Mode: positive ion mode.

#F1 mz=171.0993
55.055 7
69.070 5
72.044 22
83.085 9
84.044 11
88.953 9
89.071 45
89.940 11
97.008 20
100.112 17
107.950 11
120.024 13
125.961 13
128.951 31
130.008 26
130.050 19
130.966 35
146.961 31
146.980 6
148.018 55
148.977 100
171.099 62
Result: Best ion formula, uncertain: C7H16NaO3+. Another ion of the same compound would help confirm this. Much of the strong signal is not assigned to this ion. Eluted at 151 s.

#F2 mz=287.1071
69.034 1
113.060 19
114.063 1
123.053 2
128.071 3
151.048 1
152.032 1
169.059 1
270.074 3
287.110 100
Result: Small ions: 128.071 C6H10NO2+, 113.060 C6H9O2+. Eluted at 152 s.

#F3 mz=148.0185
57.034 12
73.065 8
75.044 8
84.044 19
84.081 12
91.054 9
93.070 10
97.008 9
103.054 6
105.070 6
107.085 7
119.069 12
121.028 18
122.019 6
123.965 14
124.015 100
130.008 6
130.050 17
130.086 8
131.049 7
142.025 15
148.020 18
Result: Small ions: 75.044 C3H7O2+, 57.034 C3H5O+. Eluted at 153 s.

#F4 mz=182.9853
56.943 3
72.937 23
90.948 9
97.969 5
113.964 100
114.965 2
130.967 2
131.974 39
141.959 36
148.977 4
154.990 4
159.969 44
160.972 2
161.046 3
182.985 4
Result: Likely inorganic or metal-containing ion. (p = 0.80). Eluted at 155 s.

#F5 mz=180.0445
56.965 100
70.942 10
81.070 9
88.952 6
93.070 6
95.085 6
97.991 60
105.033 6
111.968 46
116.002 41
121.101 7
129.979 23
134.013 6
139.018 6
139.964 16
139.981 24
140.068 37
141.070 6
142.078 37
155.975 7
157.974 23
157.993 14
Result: Unassigned. Eluted at 156 s.

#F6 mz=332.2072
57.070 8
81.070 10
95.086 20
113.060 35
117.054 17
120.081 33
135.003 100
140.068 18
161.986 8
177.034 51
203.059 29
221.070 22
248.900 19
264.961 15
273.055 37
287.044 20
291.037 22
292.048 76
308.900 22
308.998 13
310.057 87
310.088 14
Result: Small ions: 120.081 C8H10N+, 117.054 C5H9O3+, 113.060 C6H9O2+, 95.086 C7H11+, 81.070 C6H9+, 57.070 C4H9+. Possible markers: 120.081 (phenylalanine immonium). Eluted at 158 s.

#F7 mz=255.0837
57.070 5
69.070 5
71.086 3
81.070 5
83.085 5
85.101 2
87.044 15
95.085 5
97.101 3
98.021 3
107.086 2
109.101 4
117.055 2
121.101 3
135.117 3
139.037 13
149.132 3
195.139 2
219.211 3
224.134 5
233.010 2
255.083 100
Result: Small ions: 117.055 C5H9O3+, 97.101 C7H13+, 95.085 C7H11+, 87.044 C4H7O2+, 85.101 C6H13+, 83.085 C6H11+, 81.070 C6H9+, 71.086 C5H11+, 69.070 C5H9+, 57.070 C4H9+. Eluted at 158 s.

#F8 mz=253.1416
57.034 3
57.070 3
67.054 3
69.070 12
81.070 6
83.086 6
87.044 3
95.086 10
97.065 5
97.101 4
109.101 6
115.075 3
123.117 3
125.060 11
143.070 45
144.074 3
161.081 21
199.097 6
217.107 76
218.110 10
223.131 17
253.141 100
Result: Neutral losses: CH2O to 223.131. Small ions: 161.081 C7H13O4+, 143.070 C7H11O3+, 125.060 C7H9O2+, 109.101 C8H13+, 97.101 C7H13+, 97.065 C6H9O+, 95.086 C7H11+, 83.086 C6H11+, 81.070 C6H9+, 69.070 C5H9+. Eluted at 160 s.

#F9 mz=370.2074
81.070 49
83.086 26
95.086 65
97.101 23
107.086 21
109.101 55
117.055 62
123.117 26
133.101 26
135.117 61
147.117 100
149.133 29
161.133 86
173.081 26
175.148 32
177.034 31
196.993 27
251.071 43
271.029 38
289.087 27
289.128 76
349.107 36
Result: Tentative formulas, best first: C15H32NO9+ (82% of fragment height). Top candidate: [M+NH4]+ of C15H28O9. Assuming C15H32NO9+: fragment formulas: 289.128 C13H21O7+, 196.993 C4H5O9+, 175.148 C13H19+, 173.081 C8H13O4+, 161.133 C12H17+, 149.133 C11H17+, 147.117 C11H15+, 135.117 C10H15+, 133.101 C10H13+, 123.117 C9H15+, 117.055 C5H9O3+, 109.101 C8H13+, 107.086 C8H11+, 97.101 C7H13+, 95.086 C7H11+, 83.086 C6H11+, 81.070 C6H9+. Eluted at 161 s.

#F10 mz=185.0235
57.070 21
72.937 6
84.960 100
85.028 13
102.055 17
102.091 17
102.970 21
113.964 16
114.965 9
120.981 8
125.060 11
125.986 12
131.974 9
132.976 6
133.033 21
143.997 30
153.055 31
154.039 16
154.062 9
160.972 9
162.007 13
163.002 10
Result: No annotation. Eluted at 162 s.

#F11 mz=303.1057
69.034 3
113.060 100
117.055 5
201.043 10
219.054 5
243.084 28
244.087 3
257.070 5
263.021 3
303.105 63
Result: Neutral losses: C2H4O2 to 243.084. Small ions: 113.060 C6H9O2+. Eluted at 162 s.

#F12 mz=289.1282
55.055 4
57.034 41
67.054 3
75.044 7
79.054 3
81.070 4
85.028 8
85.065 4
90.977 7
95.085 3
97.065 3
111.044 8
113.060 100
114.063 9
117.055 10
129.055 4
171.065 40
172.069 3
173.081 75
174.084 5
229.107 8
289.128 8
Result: Best ion formula, uncertain: C13H21O7+. (p = 0.69). Eluted at 162 s.
Fragment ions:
- 55.055: C4H7+
- 57.034: C3H5O+
- 75.044: C3H7O2+
- 85.028: C4H5O2+
- 111.044: C6H7O2+ (C7H14O5 lost)
- 113.060: C6H9O2+ (C7H12O5 lost)
- 117.055: C5H9O3+ (C8H12O4 lost)
- 171.065: C8H11O4+ (C5H10O3 lost)
- 173.081: C8H13O4+ (C5H8O3 lost)
- 229.107: C11H17O5+ (C2H4O2 lost)
- 289.128: C13H21O7+ (precursor)

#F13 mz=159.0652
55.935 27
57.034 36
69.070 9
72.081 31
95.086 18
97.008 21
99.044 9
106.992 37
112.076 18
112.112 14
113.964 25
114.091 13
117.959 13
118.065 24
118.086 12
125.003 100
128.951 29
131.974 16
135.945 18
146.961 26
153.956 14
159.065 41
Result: Ion C7H11O4+, likely [M+H]+ of C7H10O4; structure open. Much of the strong signal is not assigned to this ion. Eluted at 163 s.

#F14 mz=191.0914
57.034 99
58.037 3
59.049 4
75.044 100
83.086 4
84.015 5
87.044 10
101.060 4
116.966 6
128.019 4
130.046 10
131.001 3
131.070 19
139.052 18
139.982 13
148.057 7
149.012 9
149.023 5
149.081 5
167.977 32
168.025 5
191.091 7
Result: Ion C8H15O5+, likely [M+H]+ of C8H14O5; structure open. (p = 0.77). Eluted at 163 s.
Fragment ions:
- 57.034: C3H5O+ (C5H10O4 lost)
- 59.049: C3H7O+ (C5H8O4 lost)
- 75.044: C3H7O2+ (C5H8O3 lost)
- 87.044: C4H7O2+ (C4H8O3 lost)
- 131.070: C6H11O3+ (C2H4O2 lost)
- 149.081: C6H13O4+ (C2H2O lost)
- 191.091: C8H15O5+ (precursor)

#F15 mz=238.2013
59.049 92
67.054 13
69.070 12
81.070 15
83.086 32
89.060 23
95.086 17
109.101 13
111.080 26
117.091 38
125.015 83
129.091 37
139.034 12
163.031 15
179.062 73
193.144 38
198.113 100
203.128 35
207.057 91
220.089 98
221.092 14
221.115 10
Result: Best ion formula, uncertain: C11H28NO4+. The call may need more than this one scan. Eluted at 164 s.

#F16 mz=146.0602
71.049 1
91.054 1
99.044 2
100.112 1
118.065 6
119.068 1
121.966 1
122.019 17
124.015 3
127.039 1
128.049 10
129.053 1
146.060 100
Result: The ion is C9H8NO+. Eluted at 164 s.

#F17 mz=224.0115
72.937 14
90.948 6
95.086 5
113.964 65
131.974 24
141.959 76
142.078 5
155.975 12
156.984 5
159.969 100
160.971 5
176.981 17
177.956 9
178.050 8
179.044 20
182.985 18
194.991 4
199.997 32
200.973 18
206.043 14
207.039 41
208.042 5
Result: Likely inorganic or metal-containing ion. (p = 0.80). Eluted at 166 s.

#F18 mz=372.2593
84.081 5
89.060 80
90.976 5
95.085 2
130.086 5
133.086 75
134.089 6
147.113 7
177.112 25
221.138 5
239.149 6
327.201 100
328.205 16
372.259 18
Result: Ion C16H38NO8+, likely [M+NH4]+ of C16H34O8; structure open. Likely class: Organooxygen compounds. (p = 0.87). Eluted at 167 s.
Fragment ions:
- 89.060: C4H9O2+
- 133.086: C6H13O3+
- 177.112: C8H17O4+ (C8H21NO4 lost)
- 239.149: C10H23O6+ (C6H15NO2 lost)
- 327.201: C14H31O8+ (C2H7N lost)
- 372.259: C16H38NO8+ (precursor)
Possible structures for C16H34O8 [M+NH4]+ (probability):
- CCOCCOCCOCCOCCOCCOCCOCCO: 0.30
- CCC(O)COCCOCCOCCOCCOCCOCCO: 0.05
- none of these: 0.65

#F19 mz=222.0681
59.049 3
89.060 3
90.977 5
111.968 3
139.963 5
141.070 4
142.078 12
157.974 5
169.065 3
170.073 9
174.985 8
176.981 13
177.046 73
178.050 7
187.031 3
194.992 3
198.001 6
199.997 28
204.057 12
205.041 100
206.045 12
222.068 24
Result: Likely Dehydronorketamine, NC1(c2ccccc2Cl)CCC=CC1=O (C12H12ClNO, [M+H]+). Likely class: Benzene and substituted derivatives. (p = 0.73). Eluted at 169 s.
Fragment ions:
- 142.078: C11H10+•
- 177.046: C11H10Cl+ (CH3NO lost)
- 204.057: C12H11ClN+ (H2O lost)
- 205.041: C12H10ClO+ (NH3 lost)
- 222.068: C12H13ClNO+ (precursor)
Possible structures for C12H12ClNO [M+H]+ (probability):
- Dehydronorketamine, NC1(c2ccccc2Cl)CCC=CC1=O: 0.73
- none of these: 0.27

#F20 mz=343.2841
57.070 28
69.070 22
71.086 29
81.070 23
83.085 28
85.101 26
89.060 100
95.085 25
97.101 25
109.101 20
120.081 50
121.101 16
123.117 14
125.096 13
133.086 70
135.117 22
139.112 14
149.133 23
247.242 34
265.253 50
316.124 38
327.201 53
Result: Small ions: 139.112 C9H15O+, 135.117 C10H15+, 133.086 C6H13O3+, 125.096 C8H13O+, 123.117 C9H15+, 121.101 C9H13+, 120.081 C8H10N+, 109.101 C8H13+, 97.101 C7H13+, 95.085 C7H11+, 89.060 C4H9O2+, 85.101 C6H13+, 83.085 C6H11+, 81.070 C6H9+, 71.086 C5H11+, 69.070 C5H9+, 57.070 C4H9+. Possible markers: 133.086 (polyethylene glycol unit), 120.081 (phenylalanine immonium), 89.060 (polyethylene glycol unit). Eluted at 169 s.

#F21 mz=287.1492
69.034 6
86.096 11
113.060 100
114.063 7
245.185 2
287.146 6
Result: Small ions: 113.060 C6H9O2+, 86.096 C5H12N+, 69.034 C4H5O+. Tentative formulas, best first: C15H19N4O2+ (70% of fragment height). Eluted at 170 s.

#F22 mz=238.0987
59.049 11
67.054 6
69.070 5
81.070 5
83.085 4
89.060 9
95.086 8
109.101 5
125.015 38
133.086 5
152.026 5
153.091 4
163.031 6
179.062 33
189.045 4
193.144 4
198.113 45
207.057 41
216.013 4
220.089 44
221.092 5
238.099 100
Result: Likely Ketamine, CNC1(c2ccccc2Cl)CCCCC1=O (C13H16ClNO, [M+H]+). Likely class: Benzene and substituted derivatives. (p = 0.82). Eluted at 170 s.
Fragment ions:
- 59.049: C3H7O+ (C10H10ClN lost)
- 67.054: C5H7+ (C8H10ClNO lost)
- 69.070: C5H9+ (C8H8ClNO lost)
- 81.070: C6H9+ (C7H8ClNO lost)
- 83.085: C6H11+ (C7H6ClNO lost)
- 95.086: C7H11+ (C6H6ClNO lost)
- 109.101: C8H13+ (C5H4ClNO lost)
- 125.015: C7H6Cl+ chlorobenzyl
- 152.026: C8H7ClN+ (C5H10O lost)
- 163.031: C10H8Cl+ (C3H9NO lost)
- 179.062: C11H12Cl+ (C2H5NO lost)
- 207.057: C12H12ClO+ (CH5N lost)
- 220.089: C13H15ClN+ (H2O lost)
- 238.099: C13H17ClNO+ (precursor)
Possible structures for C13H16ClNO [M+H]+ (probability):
- Ketamine, CNC1(c2ccccc2Cl)CCCCC1=O: 0.82
- 1-(2-Chloro-N-methylbenzimidoyl)cyclopentanol, CN=C(c1ccccc1Cl)C1(O)CCCC1: 0.05
- 1-(2-chlorophenyl)-2-methyliminocyclohexan-1-ol, CN=C1CCCCC1(O)c1ccccc1Cl: 0.04
- none of these: 0.09

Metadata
Source: Baboon
Instrument: Q Exactive
Study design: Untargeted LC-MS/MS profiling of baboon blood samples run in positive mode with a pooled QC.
Preparation in this study: Polar C18 column, positive polarity, Q Exactive Plus, data-dependent MS2.
Material: blood
Method: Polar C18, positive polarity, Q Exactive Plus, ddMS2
Study: UTEP Baboon Blood Polar-C18 Positive-Polarity QExactivePlus ddMS2
